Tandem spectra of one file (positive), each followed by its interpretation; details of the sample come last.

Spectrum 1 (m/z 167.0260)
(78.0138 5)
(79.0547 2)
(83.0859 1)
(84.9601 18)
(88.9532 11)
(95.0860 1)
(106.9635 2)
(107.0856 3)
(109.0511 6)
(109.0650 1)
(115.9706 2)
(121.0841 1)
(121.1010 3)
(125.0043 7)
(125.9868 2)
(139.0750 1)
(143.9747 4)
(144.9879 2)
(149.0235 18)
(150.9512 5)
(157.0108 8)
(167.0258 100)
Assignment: Low-mass fragments fit 79.0547 C6H7+. Formula: undetermined. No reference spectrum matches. It comes off at 2.7 min.

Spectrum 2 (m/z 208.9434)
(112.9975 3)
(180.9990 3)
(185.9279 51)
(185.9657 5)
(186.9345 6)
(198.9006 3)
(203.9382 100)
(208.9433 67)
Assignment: Reads as inorganic or metal-containing ion. Estimated probability 0.80. It comes off at 0.2 min.

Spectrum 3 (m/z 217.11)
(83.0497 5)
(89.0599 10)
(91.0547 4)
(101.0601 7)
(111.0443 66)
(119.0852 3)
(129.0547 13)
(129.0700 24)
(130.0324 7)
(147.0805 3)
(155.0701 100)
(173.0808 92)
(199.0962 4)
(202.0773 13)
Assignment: Low-mass fragments fit 83.0497 C5H7O+. Formula: undetermined. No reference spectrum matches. It comes off at 0.1 min.

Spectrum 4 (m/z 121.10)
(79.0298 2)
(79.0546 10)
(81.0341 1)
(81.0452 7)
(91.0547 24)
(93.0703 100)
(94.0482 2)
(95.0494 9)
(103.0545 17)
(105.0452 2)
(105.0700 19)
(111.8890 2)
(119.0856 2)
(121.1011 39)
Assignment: Low-mass fragments fit 105.0700 C8H9+, 93.0703 C7H9+, 91.0547 C7H7+, 79.0546 C6H7+. Formula: undetermined. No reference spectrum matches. It comes off at 0.1 min.

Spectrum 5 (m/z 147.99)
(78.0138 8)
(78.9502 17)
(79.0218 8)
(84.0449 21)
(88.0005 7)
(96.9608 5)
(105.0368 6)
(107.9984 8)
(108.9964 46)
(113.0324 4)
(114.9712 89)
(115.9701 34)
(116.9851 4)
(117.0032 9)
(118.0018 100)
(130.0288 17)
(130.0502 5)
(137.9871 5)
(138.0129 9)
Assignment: Formula: undetermined. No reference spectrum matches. It comes off at 1.8 min.

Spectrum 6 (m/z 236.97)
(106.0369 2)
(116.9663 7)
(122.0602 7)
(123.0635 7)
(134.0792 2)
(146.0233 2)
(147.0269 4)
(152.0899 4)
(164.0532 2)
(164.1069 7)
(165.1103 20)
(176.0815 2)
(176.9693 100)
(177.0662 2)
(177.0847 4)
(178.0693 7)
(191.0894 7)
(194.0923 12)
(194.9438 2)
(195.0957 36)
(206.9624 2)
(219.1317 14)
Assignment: Formula: undetermined. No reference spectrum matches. It comes off at 2.6 min.

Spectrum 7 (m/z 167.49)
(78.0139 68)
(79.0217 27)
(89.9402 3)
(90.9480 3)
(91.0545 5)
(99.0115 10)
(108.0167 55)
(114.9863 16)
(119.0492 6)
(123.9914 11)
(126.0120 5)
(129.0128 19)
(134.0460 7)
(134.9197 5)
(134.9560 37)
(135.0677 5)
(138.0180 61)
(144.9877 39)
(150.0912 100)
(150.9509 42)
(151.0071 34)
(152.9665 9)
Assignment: Formula: undetermined. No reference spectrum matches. It comes off at 0.7 min.

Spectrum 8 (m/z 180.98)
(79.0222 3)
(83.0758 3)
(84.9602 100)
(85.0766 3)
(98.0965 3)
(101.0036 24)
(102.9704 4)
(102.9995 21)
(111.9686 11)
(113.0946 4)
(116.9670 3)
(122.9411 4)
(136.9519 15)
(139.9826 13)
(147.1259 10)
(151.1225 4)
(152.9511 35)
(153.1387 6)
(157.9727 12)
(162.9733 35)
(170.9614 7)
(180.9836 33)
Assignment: Reads as inorganic or metal-containing ion. Estimated probability 0.80. It comes off at 2.2 min.

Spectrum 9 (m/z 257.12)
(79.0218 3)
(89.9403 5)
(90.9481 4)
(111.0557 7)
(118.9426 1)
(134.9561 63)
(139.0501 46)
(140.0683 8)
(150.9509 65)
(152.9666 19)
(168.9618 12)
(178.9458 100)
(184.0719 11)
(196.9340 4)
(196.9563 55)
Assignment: Formula: undetermined. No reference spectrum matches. It comes off at 2.6 min.

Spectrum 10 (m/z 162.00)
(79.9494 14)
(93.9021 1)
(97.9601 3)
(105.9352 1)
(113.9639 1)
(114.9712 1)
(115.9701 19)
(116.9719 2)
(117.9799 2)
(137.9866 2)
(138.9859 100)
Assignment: Reads as inorganic or metal-containing ion. Estimated probability 0.80. It comes off at 0.3 min.

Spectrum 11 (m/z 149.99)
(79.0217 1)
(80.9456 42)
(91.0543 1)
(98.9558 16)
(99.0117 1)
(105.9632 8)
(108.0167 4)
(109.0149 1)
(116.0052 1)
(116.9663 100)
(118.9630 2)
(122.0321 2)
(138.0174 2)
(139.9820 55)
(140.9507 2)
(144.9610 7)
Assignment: Reads as inorganic or metal-containing ion. Estimated probability 0.80. It comes off at 2.6 min.

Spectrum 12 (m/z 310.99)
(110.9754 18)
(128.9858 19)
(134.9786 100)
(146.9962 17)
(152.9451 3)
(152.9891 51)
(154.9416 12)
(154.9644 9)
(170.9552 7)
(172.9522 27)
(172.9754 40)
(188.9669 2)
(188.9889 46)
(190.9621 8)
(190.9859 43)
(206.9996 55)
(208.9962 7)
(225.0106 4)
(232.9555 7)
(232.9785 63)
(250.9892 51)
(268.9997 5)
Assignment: Reads as inorganic or metal-containing ion. Estimated probability 0.65. It comes off at 0.7 min.

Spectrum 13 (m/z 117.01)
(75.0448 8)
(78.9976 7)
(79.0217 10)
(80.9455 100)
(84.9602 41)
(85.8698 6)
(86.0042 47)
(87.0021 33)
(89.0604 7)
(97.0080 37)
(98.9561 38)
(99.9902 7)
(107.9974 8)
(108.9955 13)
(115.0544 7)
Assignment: Reads as inorganic or metal-containing ion. Estimated probability 0.80. It comes off at 2.2 min.

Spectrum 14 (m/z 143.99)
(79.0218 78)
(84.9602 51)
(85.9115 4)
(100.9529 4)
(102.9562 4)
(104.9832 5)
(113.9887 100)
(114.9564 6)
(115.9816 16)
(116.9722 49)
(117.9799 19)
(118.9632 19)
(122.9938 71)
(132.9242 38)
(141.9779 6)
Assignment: Reads as inorganic or metal-containing ion. Estimated probability 0.80. It comes off at 1.8 min.

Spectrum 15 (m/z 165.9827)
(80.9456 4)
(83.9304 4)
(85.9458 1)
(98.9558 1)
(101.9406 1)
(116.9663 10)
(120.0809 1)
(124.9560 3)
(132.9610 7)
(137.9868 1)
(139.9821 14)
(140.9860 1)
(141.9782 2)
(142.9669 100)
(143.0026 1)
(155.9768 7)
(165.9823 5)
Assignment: Reads as inorganic or metal-containing ion. Estimated probability 0.80. It comes off at 0.3 min.

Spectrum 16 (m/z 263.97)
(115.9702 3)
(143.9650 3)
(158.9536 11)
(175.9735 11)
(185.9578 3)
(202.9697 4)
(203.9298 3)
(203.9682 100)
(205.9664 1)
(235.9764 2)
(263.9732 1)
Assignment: Reads as inorganic or metal-containing ion. Estimated probability 0.80. It comes off at 1.5 min.

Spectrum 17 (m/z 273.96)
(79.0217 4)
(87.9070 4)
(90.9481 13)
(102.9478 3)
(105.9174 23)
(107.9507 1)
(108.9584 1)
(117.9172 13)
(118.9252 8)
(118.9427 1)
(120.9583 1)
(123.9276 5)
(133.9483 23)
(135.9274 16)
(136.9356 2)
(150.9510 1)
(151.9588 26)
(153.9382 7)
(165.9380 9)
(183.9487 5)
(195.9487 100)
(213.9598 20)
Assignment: Reads as inorganic or metal-containing ion. Estimated probability 0.80. It comes off at 1.8 min.

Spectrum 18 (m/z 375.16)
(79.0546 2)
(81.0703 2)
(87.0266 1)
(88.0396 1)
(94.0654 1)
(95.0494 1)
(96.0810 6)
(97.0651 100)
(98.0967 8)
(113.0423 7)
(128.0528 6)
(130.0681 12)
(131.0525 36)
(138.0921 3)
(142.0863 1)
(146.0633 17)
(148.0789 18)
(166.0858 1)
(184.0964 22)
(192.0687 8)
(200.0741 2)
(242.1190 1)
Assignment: Low-mass fragments fit 98.0967 C6H12N+, 97.0651 C6H9O+, 96.0810 C6H10N+. Formula: undetermined. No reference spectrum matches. It comes off at 2.4 min.

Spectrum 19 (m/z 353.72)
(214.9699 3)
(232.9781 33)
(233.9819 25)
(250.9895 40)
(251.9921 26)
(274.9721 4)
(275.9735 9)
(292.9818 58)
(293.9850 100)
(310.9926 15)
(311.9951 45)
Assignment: Reads as inorganic or metal-containing ion. Estimated probability 0.65. It comes off at 0.9 min.

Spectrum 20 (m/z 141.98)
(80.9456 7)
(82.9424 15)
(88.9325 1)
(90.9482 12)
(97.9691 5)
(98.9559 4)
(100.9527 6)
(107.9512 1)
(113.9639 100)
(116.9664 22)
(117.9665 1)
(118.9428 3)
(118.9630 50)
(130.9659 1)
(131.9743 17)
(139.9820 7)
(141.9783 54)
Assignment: Reads as inorganic or metal-containing ion. Estimated probability 0.80. It comes off at 2.9 min.

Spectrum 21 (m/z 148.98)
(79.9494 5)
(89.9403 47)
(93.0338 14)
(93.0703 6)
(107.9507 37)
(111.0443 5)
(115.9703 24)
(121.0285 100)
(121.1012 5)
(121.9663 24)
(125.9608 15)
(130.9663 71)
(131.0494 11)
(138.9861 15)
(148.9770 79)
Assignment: Reads as inorganic or metal-containing ion. Estimated probability 0.80. It comes off at 0.2 min.

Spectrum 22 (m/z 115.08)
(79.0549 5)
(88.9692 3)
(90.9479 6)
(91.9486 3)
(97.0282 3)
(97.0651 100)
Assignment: Formula: undetermined. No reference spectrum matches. It comes off at 2.3 min.

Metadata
MS platform: Q Exactive
Preparation in this study: 137 standards mixed equimolar at 10 uM, serial 1:10 dilutions to 100 pM; analysed on a Q Exactive, injected in triplicate on different days.
Method: Q Exactive
Material: mixture of 137 standard compounds
Dose: 10 uM
Run type: standard
Study: 137 Standarts QE No Background
MassIVE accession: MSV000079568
